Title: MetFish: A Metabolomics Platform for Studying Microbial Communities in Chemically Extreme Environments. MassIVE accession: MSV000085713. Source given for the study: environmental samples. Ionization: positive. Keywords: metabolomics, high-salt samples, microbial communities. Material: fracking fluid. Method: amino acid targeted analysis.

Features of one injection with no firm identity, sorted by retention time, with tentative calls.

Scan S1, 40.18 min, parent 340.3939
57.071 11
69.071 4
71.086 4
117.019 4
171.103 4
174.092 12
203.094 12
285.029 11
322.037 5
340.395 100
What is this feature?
Small ions: 117.019 C4H5O4+, 71.086 C5H11+, 69.071 C5H9+, 57.071 C4H9+.

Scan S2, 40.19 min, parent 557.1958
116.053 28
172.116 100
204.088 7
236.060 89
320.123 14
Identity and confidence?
Ranked ion formulas (unconfirmed): C28H33N2O8S+ 0.31.

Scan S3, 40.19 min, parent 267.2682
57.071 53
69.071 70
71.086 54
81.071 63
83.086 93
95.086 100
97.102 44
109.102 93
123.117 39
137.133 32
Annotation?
Ion formula C18H35O+; adduct and structure open. Class: Fatty Acyls.
Annotated peaks: 137.133: C10H17+; 123.117: C9H15+; 109.102: C8H13+; 97.102: C7H13+; 95.086: C7H11+; 83.086: C6H11+; 81.071: C6H9+; 71.086: C5H11+; 69.071: C5H9+; 57.071: C4H9+

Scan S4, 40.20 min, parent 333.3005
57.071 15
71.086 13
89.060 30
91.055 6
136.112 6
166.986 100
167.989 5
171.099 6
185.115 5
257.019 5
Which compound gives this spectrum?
Small ions: 136.112 C9H14N+, 91.055 C7H7+, 89.060 C4H9O2+, 71.086 C5H11+, 57.071 C4H9+.

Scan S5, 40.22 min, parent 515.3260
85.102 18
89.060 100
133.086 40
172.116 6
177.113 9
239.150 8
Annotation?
[M+H]+ of C24H50O9S; a weak lead is CCCCCCCCCCCCCCOCCOCCOCCOCCOCCOS(=O)(=O)O or something close to it. Class: Organic sulfuric acids and derivatives.
Annotated peaks: 239.150: C10H23O6+; 177.113: C8H17O4+; 133.086: C6H13O3+; 89.060: C4H9O2+; 85.102: C6H13+
Candidates for C24H50O9S [M+H]+, with the chance of each: CCCCCCCCCCCCCCOCCOCCOCCOCCOCCOS(=O)(=O)O (0.37); other (0.63)

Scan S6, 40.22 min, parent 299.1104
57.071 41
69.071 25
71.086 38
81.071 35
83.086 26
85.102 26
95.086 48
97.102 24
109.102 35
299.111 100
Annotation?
[M+Na]+ of C12H20O7; probably Triethyl citrate, CCOC(=O)CC(O)(CC(=O)OCC)C(=O)OCC or a near isomer.
Annotated peaks: 299.111: precursor; 109.102: C8H13+; 97.102: C7H13+; 95.086: C7H11+; 85.102: C6H13+; 83.086: C6H11+; 81.071: C6H9+; 71.086: C5H11+; 69.071: C5H9+; 57.071: C4H9+
Candidates for C12H20O7 [M+Na]+, with the chance of each: Triethyl citrate, CCOC(=O)CC(O)(CC(=O)OCC)C(=O)OCC (0.47); CCOC(=O)C(O)C1CCC(C(O)C(=O)OCC)O1 (0.05); other (0.48)

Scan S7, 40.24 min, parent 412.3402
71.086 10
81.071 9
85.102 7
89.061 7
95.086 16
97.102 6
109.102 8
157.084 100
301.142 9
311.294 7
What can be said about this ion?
Small ions: 109.102 C8H13+, 97.102 C7H13+, 95.086 C7H11+, 89.061 C4H9O2+, 85.102 C6H13+, 81.071 C6H9+, 71.086 C5H11+.

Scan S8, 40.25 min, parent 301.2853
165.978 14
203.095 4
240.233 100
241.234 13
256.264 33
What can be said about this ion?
C17H37N2O2+; most likely C17H36N2O2 as [M+H]+. No structure assigned.
Annotated peaks: 256.264: C16H34NO+ loss of CH3NO; 240.233: C15H30NO+ loss of C2H7NO

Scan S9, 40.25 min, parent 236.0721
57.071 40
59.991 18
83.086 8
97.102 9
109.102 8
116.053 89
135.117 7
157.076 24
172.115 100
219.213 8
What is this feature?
Small ions: 157.076 C10H9N2+, 83.086 C6H11+, 57.071 C4H9+.

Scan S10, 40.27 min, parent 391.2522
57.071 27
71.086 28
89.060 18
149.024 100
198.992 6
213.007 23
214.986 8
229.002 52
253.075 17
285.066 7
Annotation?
Small ions: 89.060 C4H9O2+, 71.086 C5H11+, 57.071 C4H9+.

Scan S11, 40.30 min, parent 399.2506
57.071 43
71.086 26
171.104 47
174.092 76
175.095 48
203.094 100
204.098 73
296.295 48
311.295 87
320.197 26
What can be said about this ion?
Small ions: 71.086 C5H11+, 57.071 C4H9+.

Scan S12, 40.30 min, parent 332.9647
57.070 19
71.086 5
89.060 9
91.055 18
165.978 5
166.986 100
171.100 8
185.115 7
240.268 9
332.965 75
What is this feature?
The ion at 166.986 would be the monomer if this is a proton-bound dimer. Small ions: 91.055 C7H7+, 89.060 C4H9O2+, 57.070 C4H9+.

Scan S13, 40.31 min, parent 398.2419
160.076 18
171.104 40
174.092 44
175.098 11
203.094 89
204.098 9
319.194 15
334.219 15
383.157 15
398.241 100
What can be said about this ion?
Not annotated.

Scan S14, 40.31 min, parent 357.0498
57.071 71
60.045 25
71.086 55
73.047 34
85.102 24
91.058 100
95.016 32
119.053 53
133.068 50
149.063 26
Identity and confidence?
Ranked ion formulas (unconfirmed): C15H18ClN2O2S2+ 0.26; C12H13N4O7S+ 0.09. Small ions: 85.102 C6H13+, 71.086 C5H11+, 60.045 C2H6NO+, 57.071 C4H9+.

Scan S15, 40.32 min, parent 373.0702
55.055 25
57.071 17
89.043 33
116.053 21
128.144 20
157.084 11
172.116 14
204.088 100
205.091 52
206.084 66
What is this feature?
Small ions: 128.144 C8H18N+, 57.071 C4H9+, 55.055 C4H7+.
